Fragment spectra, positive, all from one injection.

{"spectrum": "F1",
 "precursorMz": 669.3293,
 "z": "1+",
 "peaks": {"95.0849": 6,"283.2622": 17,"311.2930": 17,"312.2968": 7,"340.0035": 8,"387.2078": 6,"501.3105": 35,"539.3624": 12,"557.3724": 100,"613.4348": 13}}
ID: Low-mass fragments fit 95.0849 C7H11+. Retention 59.0 min.

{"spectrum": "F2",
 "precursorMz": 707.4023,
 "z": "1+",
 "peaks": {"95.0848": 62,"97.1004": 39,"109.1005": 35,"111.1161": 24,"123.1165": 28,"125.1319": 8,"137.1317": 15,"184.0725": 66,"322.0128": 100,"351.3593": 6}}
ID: Low-mass fragments fit 137.1317 C10H17+, 125.1319 C9H17+, 123.1165 C9H15+, 111.1161 C8H15+, 109.1005 C8H13+, 97.1004 C7H13+, 95.0848 C7H11+. Retention 58.7 min.

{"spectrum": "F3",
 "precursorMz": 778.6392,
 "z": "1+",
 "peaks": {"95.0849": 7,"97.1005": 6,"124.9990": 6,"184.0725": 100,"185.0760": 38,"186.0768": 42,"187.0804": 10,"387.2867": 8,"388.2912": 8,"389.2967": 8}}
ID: Low-mass fragments fit 97.1005 C7H13+, 95.0849 C7H11+. Retention 57.7 min.

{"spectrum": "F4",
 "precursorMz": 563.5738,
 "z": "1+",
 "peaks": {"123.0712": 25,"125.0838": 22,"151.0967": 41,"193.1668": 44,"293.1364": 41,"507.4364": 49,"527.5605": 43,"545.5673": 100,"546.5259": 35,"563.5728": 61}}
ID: Ion formula C38H75O2+; adduct and structure open. A better scan would help confirm this. Some main peaks are unassigned, so the spectrum may be mixed. Retention 57.9 min.

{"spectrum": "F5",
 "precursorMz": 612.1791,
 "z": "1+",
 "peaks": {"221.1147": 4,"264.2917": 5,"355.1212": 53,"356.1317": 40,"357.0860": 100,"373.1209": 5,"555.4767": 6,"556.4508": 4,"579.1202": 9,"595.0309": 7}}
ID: Reads as siloxane background ion. A better scan would help confirm this. Retention 59.0 min.

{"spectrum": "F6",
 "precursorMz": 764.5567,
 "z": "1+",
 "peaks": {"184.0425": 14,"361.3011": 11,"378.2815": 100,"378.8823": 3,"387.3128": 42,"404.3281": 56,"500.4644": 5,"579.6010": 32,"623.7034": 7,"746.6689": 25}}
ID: Ion formula C44H79NO7P+; adduct and structure open. A better scan would help confirm this. Retention 58.0 min.

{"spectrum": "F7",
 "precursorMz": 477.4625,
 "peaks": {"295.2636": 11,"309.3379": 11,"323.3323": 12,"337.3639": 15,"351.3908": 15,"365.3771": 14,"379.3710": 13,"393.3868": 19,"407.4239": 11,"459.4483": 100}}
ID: Ion formula C32H61O2+; adduct and structure open. A better scan would help confirm this. Retention 57.4 min.

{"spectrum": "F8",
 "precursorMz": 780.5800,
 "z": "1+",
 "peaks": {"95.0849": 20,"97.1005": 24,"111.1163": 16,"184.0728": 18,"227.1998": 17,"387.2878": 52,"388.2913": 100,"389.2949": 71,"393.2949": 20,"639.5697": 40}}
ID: Low-mass fragments fit 111.1163 C8H15+, 97.1005 C7H13+, 95.0849 C7H11+. Retention 58.9 min.

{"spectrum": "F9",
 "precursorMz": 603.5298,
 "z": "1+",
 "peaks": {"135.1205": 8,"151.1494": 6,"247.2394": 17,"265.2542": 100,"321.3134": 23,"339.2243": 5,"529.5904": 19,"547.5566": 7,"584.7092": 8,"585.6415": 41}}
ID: Best ion formula, uncertain: C39H71O4+. Retention 57.3 min.

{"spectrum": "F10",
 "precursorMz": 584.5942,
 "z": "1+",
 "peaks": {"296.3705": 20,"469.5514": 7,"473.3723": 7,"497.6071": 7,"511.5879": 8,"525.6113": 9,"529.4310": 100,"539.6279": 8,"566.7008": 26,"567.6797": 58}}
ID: Reads as inorganic or metal-containing ion. Retention 58.3 min.

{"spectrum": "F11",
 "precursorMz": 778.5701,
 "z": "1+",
 "peaks": {"361.3063": 7,"364.2751": 14,"387.3591": [35, "C27H47O+"],"389.4001": 38,"390.3242": 100,"392.3036": 86,"415.3223": 7,"418.3326": 33,"637.6183": 59,"760.6360": 35}}
ID: A weak lead: PE 40:4, C45H82NO8P, [M+H-H2O]+. Retention 58.7 min.

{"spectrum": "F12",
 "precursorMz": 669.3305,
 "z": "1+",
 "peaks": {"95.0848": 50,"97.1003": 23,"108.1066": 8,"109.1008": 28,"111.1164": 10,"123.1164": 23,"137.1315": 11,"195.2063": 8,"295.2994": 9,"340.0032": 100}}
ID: Low-mass fragments fit 137.1315 C10H17+, 123.1164 C9H15+, 111.1164 C8H15+, 109.1008 C8H13+, 97.1003 C7H13+, 95.0848 C7H11+. Retention 57.8 min.

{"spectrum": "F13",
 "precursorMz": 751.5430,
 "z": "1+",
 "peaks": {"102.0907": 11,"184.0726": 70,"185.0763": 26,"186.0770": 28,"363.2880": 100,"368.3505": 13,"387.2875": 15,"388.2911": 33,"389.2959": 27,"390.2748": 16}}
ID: Best ion formula, uncertain: C43H77NO7P+. Likely class: Glycerophospholipids. The selected precursor is its M+1 isotope peak. Retention 57.3 min.

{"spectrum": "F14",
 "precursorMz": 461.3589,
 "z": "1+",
 "peaks": {"95.0848": [18, "C7H11+"],"97.1005": [17, "C7H13+"],"109.1005": [33, "C8H13+"],"111.1162": [17, "C8H15+"],"123.1162": [35, "C9H15+"],"125.0955": [12, "C8H13O+"],"137.1319": [17, "C10H17+"],"149.0227": [100, "C8H5O3+"],"149.1317": [12, "C11H17+"],"167.1423": [15, "C11H19O+"]}}
ID: Ion C29H49O4+, likely [M+H]+ of C29H48O4; structure open. Retention 57.7 min.

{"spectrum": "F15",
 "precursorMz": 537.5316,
 "peaks": {"254.2471": [6, "C16H32NO+"],"271.2735": 2,"281.2943": [22, "C18H37N2+"],"282.2782": [100, "C18H36NO+"],"299.3047": [33, "C18H39N2O+"],"310.3093": [7, "C20H40NO+"]}}
ID: Tentatively N-[2-(hexadecanoylamino)ethyl]hexadecanamide, CCCCCCCCCCCCCCCC(=O)NCCNC(=O)CCCCCCCCCCCCCCC or a related isomer (C34H68N2O2, [M+H]+). Likely class: Fatty Acyls. Retention 58.0 min.
Candidates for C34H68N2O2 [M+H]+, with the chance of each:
  0.57 N-[2-(hexadecanoylamino)ethyl]hexadecanamide, CCCCCCCCCCCCCCCC(=O)NCCNC(=O)CCCCCCCCCCCCCCC
  0.04 CCCCCCCCCCCCCCCCCC(=O)NCCNC(=O)CCCCCCCCCCCCC (in silico)
  0.39 not listed

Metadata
Source: Homo sapiens
Instrument: LTQ Orbitrap Velos
Material: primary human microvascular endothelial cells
Treatment: icMERS-CoV infection
Extract: MPLEx chloroform phase (lipids)
Method: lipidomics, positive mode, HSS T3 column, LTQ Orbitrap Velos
Time: 48 h
Project: Primary human microvascular endothelial cells lipidome response to an icMERS (GNPS)
MassIVE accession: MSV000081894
